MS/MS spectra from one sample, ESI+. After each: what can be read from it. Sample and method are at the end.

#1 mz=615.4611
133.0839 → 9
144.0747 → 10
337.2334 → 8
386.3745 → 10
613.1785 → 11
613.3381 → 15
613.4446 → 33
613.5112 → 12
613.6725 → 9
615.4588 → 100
Tentative composition C36H64NaO6+. A better scan would help confirm this. Retention time: 7.4 min.

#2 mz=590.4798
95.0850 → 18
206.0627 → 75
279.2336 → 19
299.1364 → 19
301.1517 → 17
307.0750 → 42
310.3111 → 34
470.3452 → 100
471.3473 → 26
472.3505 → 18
Tentative composition C36H64NO5+. Another ion of the same compound would help confirm this. Much of the strong signal is not assigned to this ion. Retention time: 7.5 min.

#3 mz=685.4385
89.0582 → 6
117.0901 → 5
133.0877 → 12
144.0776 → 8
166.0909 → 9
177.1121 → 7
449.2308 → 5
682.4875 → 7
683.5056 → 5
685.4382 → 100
Tentative composition C42H63NaO4P+. Another ion of the same compound would help confirm this. Retention time: 7.5 min.

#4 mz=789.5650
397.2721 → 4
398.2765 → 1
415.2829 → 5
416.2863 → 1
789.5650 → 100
[M+Na]+ of C48H78O7; probably CC(CCC(=O)O)C1CCC2C3C(O)CC4CC(OC(=O)CCC(C)C5CCC6C7CCC8CC(O)CCC8(C)C7CC(O)C56C)CCC4(C)C3CCC12C or a near isomer. Retention time: 7.6 min.
Candidates for C48H78O7 [M+Na]+, with the chance of each: CC(CCC(=O)O)C1CCC2C3C(O)CC4CC(OC(=O)CCC(C)C5CCC6C7CCC8CC(O)CCC8(C)C7CC(O)C56C)CCC4(C)C3CCC12C: 0.18; CC(CCC(=O)OC1CCC2(C)C(CCC3C2CC(O)C2(C)C(C(C)CCC(=O)O)CCC32)C1)C1CCC2C3CCC4CC(O)CCC4(C)C3CC(O)C12C: 0.10; CC(CCC(=O)OC1CCC2(C)C(C1)CC(O)C1C2CCC2(C)C(C(C)CCC(=O)O)CCC12)C1CCC2C3C(O)CC4CC(O)CCC4(C)C3CCC12C: 0.07; CC(CCC(=O)OC1CC2CC(O)CCC2(C)C2CCC3(C)C(C(C)CCC(=O)O)CCC3C12)C1CCC2C3C(O)CC4CC(O)CCC4(C)C3CCC12C: 0.04; CC(CCC(=O)OC1CCC2(C)C(CCC3C2CC(O)C2(C)C(C(C)CCC(=O)O)CCC32)C1)C1CCC2C3C(O)CC4CC(O)CCC4(C)C3CCC12C: 0.03; none of these: 0.58

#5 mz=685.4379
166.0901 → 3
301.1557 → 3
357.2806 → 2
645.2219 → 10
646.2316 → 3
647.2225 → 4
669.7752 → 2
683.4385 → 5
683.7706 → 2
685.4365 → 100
Ion formula C42H63NaO4P+; adduct and structure open. Another ion of the same compound would help confirm this. Retention time: 7.7 min.

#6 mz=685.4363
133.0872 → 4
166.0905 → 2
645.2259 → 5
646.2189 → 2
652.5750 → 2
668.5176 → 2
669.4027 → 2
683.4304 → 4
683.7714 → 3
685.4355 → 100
Ion formula C42H63NaO4P+; adduct and structure open. Another ion of the same compound would help confirm this. Retention time: 7.7 min.

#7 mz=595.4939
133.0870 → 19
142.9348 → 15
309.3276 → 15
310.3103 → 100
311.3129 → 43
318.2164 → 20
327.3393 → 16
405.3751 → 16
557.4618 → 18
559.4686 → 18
Tentative composition C36H67O6+. A better scan would help confirm this. Much of the strong signal is not assigned to this ion. Retention time: 7.7 min.

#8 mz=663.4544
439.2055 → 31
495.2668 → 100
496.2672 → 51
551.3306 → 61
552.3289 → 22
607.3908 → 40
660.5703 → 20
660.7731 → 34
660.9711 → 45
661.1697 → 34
[M+H]+ of C42H63O4P; best candidate, uncertain: Tris(2,4-di-tert-butylphenyl)phosphate, CC(C)(C)c1ccc(OP(=O)(Oc2ccc(C(C)(C)C)cc2C(C)(C)C)Oc2ccc(C(C)(C)C)cc2C(C)(C)C)c(C(C)(C)C)c1. Likely class: Organic phosphoric acids and derivatives. Retention time: 7.7 min.
Peaks: 439.2055 C26H32O4P+; 495.2668 C30H40O4P+; 551.3306 C34H48O4P+; 607.3908 C38H56O4P+ (C4H8 lost)
Candidates for C42H63O4P [M+H]+, with the chance of each: Tris(2,4-di-tert-butylphenyl)phosphate, CC(C)(C)c1ccc(OP(=O)(Oc2ccc(C(C)(C)C)cc2C(C)(C)C)Oc2ccc(C(C)(C)C)cc2C(C)(C)C)c(C(C)(C)C)c1: 0.53; tris(2,6-ditert-butylphenyl) phosphate, CC(C)(C)c1cccc(C(C)(C)C)c1OP(=O)(Oc1c(C(C)(C)C)cccc1C(C)(C)C)Oc1c(C(C)(C)C)cccc1C(C)(C)C: 0.08; tris(2,5-ditert-butylphenyl) phosphate, CC(C)(C)c1ccc(C(C)(C)C)c(OP(=O)(Oc2cc(C(C)(C)C)ccc2C(C)(C)C)Oc2cc(C(C)(C)C)ccc2C(C)(C)C)c1: 0.03; none of these: 0.36

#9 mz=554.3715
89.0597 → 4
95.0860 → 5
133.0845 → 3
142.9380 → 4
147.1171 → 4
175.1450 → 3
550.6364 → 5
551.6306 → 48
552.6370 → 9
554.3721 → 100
Low-mass fragments fit 147.1171 C11H15+, 95.0860 C7H11+, 89.0597 C4H9O2+. Retention time: 7.8 min.

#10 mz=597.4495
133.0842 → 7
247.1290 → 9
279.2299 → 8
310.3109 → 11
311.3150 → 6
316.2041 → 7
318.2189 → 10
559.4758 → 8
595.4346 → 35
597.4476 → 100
Tentative composition C36H62NaO5+. Another ion of the same compound would help confirm this. Retention time: 7.8 min.

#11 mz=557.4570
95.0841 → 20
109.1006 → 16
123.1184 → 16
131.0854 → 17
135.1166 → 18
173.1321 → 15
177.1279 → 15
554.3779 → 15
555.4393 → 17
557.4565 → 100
Tentative composition C36H61O4+. Retention time: 7.8 min.
Peaks: 95.0841 C7H11+; 109.1006 C8H13+; 131.0854 C10H11+; 135.1166 C10H15+; 173.1321 C13H17+; 177.1279 C12H17O+; 557.4565 C36H61O4+ precursor

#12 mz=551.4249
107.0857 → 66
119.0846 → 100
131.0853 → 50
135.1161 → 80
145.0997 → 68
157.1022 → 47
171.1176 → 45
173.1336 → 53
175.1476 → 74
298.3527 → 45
Tentative composition C40H55O+. Likely class: Prenol lipids. Retention time: 7.9 min.
Peaks: 107.0857 C8H11+; 119.0846 C9H11+; 131.0853 C10H11+; 135.1161 C10H15+; 145.0997 C11H13+; 157.1022 C12H13+; 171.1176 C13H15+; 173.1336 C13H17+; 175.1476 C13H19+

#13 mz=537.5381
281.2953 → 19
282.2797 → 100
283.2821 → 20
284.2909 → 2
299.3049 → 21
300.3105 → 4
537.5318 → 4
[M+H]+ of C34H68N2O2; a weak lead is N-[2-(hexadecanoylamino)ethyl]hexadecanamide, CCCCCCCCCCCCCCCC(=O)NCCNC(=O)CCCCCCCCCCCCCCC or something close to it. Likely class: Fatty Acyls. Retention time: 7.9 min.
Peaks: 281.2953 C18H37N2+; 282.2797 C18H36NO+; 299.3049 C18H39N2O+; 537.5318 C34H69N2O2+ precursor
Candidates for C34H68N2O2 [M+H]+, with the chance of each: N-[2-(hexadecanoylamino)ethyl]hexadecanamide, CCCCCCCCCCCCCCCC(=O)NCCNC(=O)CCCCCCCCCCCCCCC: 0.68; none of these: 0.32

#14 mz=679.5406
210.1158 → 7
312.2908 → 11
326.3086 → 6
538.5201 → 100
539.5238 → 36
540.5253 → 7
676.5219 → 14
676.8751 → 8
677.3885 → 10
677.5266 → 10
Tentatively the lipid PE-Cer 34:0;O3 (C36H75N2O7P, [M+H]+). A better scan would help confirm this. Retention time: 7.9 min.
Peaks: 312.2908 C19H38NO2+; 538.5201 C34H68NO3+

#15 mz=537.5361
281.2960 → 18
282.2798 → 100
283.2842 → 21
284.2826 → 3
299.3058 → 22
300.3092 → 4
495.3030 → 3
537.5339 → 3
[M+H]+ of C34H68N2O2; a weak lead is N-[2-(hexadecanoylamino)ethyl]hexadecanamide, CCCCCCCCCCCCCCCC(=O)NCCNC(=O)CCCCCCCCCCCCCCC or something close to it. Likely class: Fatty Acyls. Retention time: 7.9 min.
Peaks: 281.2960 C18H37N2+; 282.2798 C18H36NO+; 299.3058 C18H39N2O+; 537.5339 C34H69N2O2+ precursor
Candidates for C34H68N2O2 [M+H]+, with the chance of each: N-[2-(hexadecanoylamino)ethyl]hexadecanamide, CCCCCCCCCCCCCCCC(=O)NCCNC(=O)CCCCCCCCCCCCCCC: 0.68; none of these: 0.32

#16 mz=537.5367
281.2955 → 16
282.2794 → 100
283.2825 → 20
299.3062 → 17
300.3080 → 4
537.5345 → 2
[M+H]+ of C34H68N2O2; a weak lead is N-[2-(hexadecanoylamino)ethyl]hexadecanamide, CCCCCCCCCCCCCCCC(=O)NCCNC(=O)CCCCCCCCCCCCCCC or something close to it. Likely class: Fatty Acyls. Retention time: 8.0 min.
Peaks: 281.2955 C18H37N2+; 282.2794 C18H36NO+; 299.3062 C18H39N2O+; 537.5345 C34H69N2O2+ precursor
Candidates for C34H68N2O2 [M+H]+, with the chance of each: N-[2-(hexadecanoylamino)ethyl]hexadecanamide, CCCCCCCCCCCCCCCC(=O)NCCNC(=O)CCCCCCCCCCCCCCC: 0.68; none of these: 0.32

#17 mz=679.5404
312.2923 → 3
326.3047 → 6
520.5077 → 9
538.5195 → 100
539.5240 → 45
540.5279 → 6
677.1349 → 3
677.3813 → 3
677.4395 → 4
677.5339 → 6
Tentatively the lipid PE-Cer 34:0;O3 (C36H75N2O7P, [M+H]+). Retention time: 8.0 min.
Peaks: 326.3047 C20H40NO2+; 520.5077 C34H66NO2+; 538.5195 C34H68NO3+

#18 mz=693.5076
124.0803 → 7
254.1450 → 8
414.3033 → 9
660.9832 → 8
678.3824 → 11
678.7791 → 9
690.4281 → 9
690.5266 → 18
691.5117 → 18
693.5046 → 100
Ion formula C42H70NaO6+; adduct and structure open. Another ion of the same compound would help confirm this. Retention time: 8.0 min.

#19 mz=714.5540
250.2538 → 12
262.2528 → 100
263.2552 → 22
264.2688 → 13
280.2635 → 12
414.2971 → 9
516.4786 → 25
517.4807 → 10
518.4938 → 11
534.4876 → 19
Tentatively the lipid HexCer 34:2;O3 (C40H75NO9, [M+H]+). Retention time: 8.1 min.
Peaks: 250.2538 C17H32N+; 262.2528 C18H32N+; 264.2688 C18H34N+; 280.2635 C18H34NO+; 516.4786 C34H62NO2+; 518.4938 C34H64NO2+; 534.4876 C34H64NO3+

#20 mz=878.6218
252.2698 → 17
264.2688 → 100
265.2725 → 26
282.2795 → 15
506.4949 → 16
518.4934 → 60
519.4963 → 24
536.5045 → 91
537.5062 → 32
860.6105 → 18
Tentatively the lipid Hex2Cer 34:1;O3 (C46H87NO14, [M+H]+). Retention time: 8.1 min.
Peaks: 252.2698 C17H34N+; 264.2688 C18H34N+; 282.2795 C18H36NO+; 506.4949 C33H64NO2+; 518.4934 C34H64NO2+; 536.5045 C34H66NO3+; 860.6105 C46H86NO13+ (H2O lost)

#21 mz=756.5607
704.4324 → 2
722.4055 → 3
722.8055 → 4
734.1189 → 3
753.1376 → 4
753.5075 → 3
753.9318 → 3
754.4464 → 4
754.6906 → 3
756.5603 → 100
Ion formula C40H79NNaO10+; adduct and structure open. Another ion of the same compound would help confirm this. Retention time: 8.1 min.

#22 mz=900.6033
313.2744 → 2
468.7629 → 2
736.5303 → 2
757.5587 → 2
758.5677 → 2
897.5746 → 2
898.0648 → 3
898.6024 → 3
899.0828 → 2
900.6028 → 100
Ion formula C46H87NNaO14+; adduct and structure open. Another ion of the same compound would help confirm this. Retention time: 8.1 min.

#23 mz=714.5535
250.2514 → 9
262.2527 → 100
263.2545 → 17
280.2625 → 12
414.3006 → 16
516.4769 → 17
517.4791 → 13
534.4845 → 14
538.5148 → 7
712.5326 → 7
Tentatively the lipid HexCer 34:2;O3 (C40H75NO9, [M+H]+). Retention time: 8.1 min.
Peaks: 250.2514 C17H32N+; 262.2527 C18H32N+; 280.2625 C18H34NO+; 516.4769 C34H62NO2+; 534.4845 C34H64NO3+; 538.5148 C34H68NO3+

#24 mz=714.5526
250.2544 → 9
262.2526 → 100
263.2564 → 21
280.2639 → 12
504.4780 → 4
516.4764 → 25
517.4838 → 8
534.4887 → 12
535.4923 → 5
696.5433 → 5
Tentatively the lipid HexCer 34:2;O3 (C40H75NO9, [M+H]+). Retention time: 8.2 min.
Peaks: 250.2544 C17H32N+; 262.2526 C18H32N+; 280.2639 C18H34NO+; 504.4780 C33H62NO2+; 516.4764 C34H62NO2+; 517.4838 C31H65O5+; 534.4887 C34H64NO3+; 696.5433 C40H74NO8+ (H2O lost)

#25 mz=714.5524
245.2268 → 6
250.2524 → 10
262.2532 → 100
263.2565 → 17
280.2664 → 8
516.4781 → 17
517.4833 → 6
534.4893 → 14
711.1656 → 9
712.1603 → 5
Tentatively the lipid HexCer 34:2;O3 (C40H75NO9, [M+H]+). Retention time: 8.2 min.
Peaks: 245.2268 C18H29+; 250.2524 C17H32N+; 262.2532 C18H32N+; 516.4781 C34H62NO2+; 534.4893 C34H64NO3+

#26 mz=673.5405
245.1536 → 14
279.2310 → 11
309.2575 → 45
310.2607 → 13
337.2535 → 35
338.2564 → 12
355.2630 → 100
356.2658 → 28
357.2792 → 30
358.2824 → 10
Tentative composition C42H73O6+. A better scan would help confirm this. Retention time: 8.3 min.
Peaks: 245.1536 C16H21O2+; 279.2310 C18H31O2+; 309.2575 C23H33+; 337.2535 C24H33O+; 355.2630 C24H35O2+; 357.2792 C24H37O2+

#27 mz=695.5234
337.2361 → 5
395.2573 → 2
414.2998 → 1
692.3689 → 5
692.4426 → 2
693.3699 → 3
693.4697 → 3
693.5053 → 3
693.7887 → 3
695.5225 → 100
Tentative composition C42H72NaO6+. A better scan would help confirm this. Retention time: 8.3 min.

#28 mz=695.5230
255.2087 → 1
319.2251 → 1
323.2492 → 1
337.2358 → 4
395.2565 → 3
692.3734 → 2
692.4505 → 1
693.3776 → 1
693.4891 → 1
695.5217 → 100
Tentative composition C42H72NaO6+. A better scan would help confirm this. Retention time: 8.3 min.
Peaks: 395.2565 C24H36NaO3+; 695.5217 C42H72NaO6+ precursor

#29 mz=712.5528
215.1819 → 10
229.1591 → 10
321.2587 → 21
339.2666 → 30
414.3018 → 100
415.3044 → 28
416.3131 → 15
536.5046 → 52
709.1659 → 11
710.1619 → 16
[M+H]+ of C44H73NO6; a weak lead is CCCCCC=CCC=CCCCCCCCC(=O)OC1CCC2(C)C(CCC3C2CC(O)C2(C)C(C(C)CCC(=O)NCC(=O)O)CCC32)C1 or something close to it. Likely class: Steroids and steroid derivatives. A better scan would help confirm this. Retention time: 8.3 min.
Peaks: 229.1591 C16H21O+; 321.2587 C24H33+; 339.2666 C24H35O+; 414.3018 C26H40NO3+; 416.3131 C26H42NO3+; 536.5046 C34H66NO3+
Candidates for C44H73NO6 [M+H]+, with the chance of each: CCCCCC=CCC=CCCCCCCCC(=O)OC1CCC2(C)C(CCC3C2CC(O)C2(C)C(C(C)CCC(=O)NCC(=O)O)CCC32)C1: 0.31; CCCCCC=CCC=CCCCCCCCC(=O)OC1CCC2(C)C(C1)CC(O)C1C2CCC2(C)C(C(C)CCC(=O)NCC(=O)O)CCC12 (in silico): 0.03; none of these: 0.66

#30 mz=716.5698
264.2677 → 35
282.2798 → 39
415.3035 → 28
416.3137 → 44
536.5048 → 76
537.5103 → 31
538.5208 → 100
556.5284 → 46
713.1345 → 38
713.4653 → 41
Tentative composition C40H78NO9+. Retention time: 8.3 min.
Peaks: 264.2677 C18H34N+; 282.2798 C18H36NO+; 415.3035 C23H43O6+; 536.5048 C34H66NO3+; 538.5208 C34H68NO3+; 556.5284 C34H70NO4+

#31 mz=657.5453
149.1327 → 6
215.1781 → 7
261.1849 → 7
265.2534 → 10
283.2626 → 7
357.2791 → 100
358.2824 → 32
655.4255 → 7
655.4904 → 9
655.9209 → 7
C42H73O5+; most likely C42H72O5 as [M+H]+. No structure assigned. Retention time: 8.4 min.
Peaks: 149.1327 C11H17+; 215.1781 C16H23+; 261.1849 C17H25O2+; 265.2534 C18H33O+; 283.2626 C18H35O2+; 357.2791 C24H37O2+
Candidates for C42H72O5 [M+H]+, with the chance of each: CCCCCCCCC=CCCCCCCCC(=O)OC1CCC2(C)C(CCC3C2CC(O)C2(C)C(C(C)CCC(=O)O)CCC32)C1: 0.30; CCCCCCCCC=CCCCCCCCC(=O)OC1CCC2(C)C(C1)CC(O)C1C2CCC2(C)C(C(C)CCC(=O)O)CCC12 (in silico): 0.07; none of these: 0.63

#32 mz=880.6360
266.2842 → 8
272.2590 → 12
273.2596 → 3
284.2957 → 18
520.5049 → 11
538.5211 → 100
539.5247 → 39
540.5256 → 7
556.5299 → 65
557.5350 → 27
Tentative composition C46H90NO14+. Another ion of the same compound would help confirm this. Retention time: 8.4 min.
Peaks: 266.2842 C18H36N+; 272.2590 C16H34NO2+; 284.2957 C18H38NO+; 520.5049 C34H66NO2+; 538.5211 C34H68NO3+; 556.5299 C34H70NO4+

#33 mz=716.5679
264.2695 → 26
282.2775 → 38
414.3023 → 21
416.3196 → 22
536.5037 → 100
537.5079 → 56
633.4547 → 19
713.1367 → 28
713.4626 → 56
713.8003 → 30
Probably HexCer 34:1;O3, C40H77NO9, as [M+H]+. Retention time: 8.4 min.
Peaks: 264.2695 C18H34N+; 282.2775 C18H36NO+; 536.5037 C34H66NO3+

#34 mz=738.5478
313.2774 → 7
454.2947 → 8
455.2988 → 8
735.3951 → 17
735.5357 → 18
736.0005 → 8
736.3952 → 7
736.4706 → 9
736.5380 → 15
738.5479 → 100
Ion formula C40H77NNaO9+; adduct and structure open. Another ion of the same compound would help confirm this. Retention time: 8.5 min.
